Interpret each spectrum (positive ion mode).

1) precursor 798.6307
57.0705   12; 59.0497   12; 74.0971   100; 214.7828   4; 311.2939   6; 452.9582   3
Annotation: Fragments with one fitting formula: 74.0971 C4H12N+, 59.0497 C3H7O+. Retention 5.8 min.

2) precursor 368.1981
74.0969   8 "C4H12N+"; 86.0968   16 "C5H12N+"; 130.0651   17 "C9H8N+"; 138.0543   12 "C7H8NO2+"; 139.0869   8 "C7H11N2O+"; 181.0761   39 "C12H9N2+"; 182.0960   9 "C13H12N+"; 195.0763   14 "C9H11N2O3+"; 205.1331   25 "C12H17N2O+"; 209.1075   65 "C14H13N2+"; 219.7767   21; 223.1440   16 "C12H19N2O2+"; 237.1024   18 "C15H13N2O+"; 251.1391   99 "C13H19N2O3+"; 265.1205   25; 303.3337   6; 322.1909   100; 368.1954   38 "precursor"
Annotation: The ion is C21H26N3O3+. Retention 3.6 min.

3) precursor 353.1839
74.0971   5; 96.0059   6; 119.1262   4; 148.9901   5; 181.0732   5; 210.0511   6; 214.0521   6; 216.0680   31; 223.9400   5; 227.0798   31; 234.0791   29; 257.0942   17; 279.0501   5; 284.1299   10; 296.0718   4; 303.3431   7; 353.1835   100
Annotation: Ion formula probably C19H26N2NaO3+. Retention 4.4 min.

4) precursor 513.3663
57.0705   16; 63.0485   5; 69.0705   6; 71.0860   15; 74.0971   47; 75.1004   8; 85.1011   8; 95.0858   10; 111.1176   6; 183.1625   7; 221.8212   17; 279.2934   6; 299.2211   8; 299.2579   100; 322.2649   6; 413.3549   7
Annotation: Fragments with one fitting formula: 95.0858 C7H11+, 85.1011 C6H13+, 71.0860 C5H11+. Retention 4.7 min.

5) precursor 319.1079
64.9460   6; 74.0972   7; 105.0338   8 "C7H5O+"; 129.0987   5; 203.9230   6; 227.7734   5; 245.1058   8; 246.0917   24 "C17H12NO+ (loss of C2H3NO2)"; 273.1026   41 "C18H13N2O+ (loss of CH2O2)"; 273.1826   8; 291.1140   39 "C18H15N2O2+ (loss of CO)"; 301.0974   6 "C19H13N2O2+ (loss of H2O)"; 303.3385   12; 319.1079   100 "precursor"
Annotation: Ion C19H15N2O3+, likely [M+H]+ of C19H14N2O3; structure open. Retention 3.9 min.
Structure candidates for C19H14N2O3 [M+H]+, most likely first: COc1ccccc1-c1nc(C(=O)O)cc2c1[nH]c1ccccc12, p=0.09 | COc1ccc(-c2nc(C(=O)O)cc3c2[nH]c2ccccc23)cc1, p=0.06 | something else, p=0.85

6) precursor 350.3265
57.0705   4; 71.0860   3; 74.0971   20; 85.1013   2; 89.0603   100; 96.0787   2; 107.0707   7 "C4H11O3+"; 130.0862   2; 132.0552   14; 133.0864   8; 151.0966   64 "C6H15O4+"; 224.7432   2
Annotation: [M+NH4]+ of C19H40O4; a weak lead is 2-[2-(2-tridecoxyethoxy)ethoxy]ethanol, CCCCCCCCCCCCCOCCOCCOCCO or something close to it. Retention 5.4 min.
Structure candidates for C19H40O4 [M+NH4]+, most likely first: 2-[2-(2-tridecoxyethoxy)ethoxy]ethanol, CCCCCCCCCCCCCOCCOCCOCCO, p=0.66 | 2-[2-(2-tridecan-2-yloxyethoxy)ethoxy]ethanol, CCCCCCCCCCCC(C)OCCOCCOCCO, p=0.03 | something else, p=0.31

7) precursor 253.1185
57.0706   3; 69.0704   6 "C5H9+"; 86.0971   88 "C5H12N+"; 112.0395   8 "C5H6NO2+"; 123.0920   69 "C7H11N2+"; 124.0956   47; 130.0654   53 "C9H8N+"; 131.0689   58; 132.1018   3; 139.0502   4; 140.0346   19 "C6H6NO3+"; 141.0544   3; 151.0503   8 "C7H7N2O2+"; 163.0493   2; 197.1170   3; 207.1130   100 "C11H15N2O2+ (loss of CH2O2)"; 207.1331   2; 222.2348   4
Annotation: Ion C12H17N2O4+, likely [M+H]+ of C12H16N2O4; structure open. A better scan would help confirm this. Retention 3.7 min.
Structure candidates for C12H16N2O4 [M+H]+, most likely first: CCC(C)C(NC(=O)c1ncccc1O)C(=O)O, p=0.36 | CCC(C)C(NC(=O)c1ccc[nH]c1=O)C(=O)O, p=0.04 | something else, p=0.60

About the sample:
Organism: Bacillus subtilis
Treatment: untreated control
Study: ChemProp2-Xenobiotic Metabolism
Accession: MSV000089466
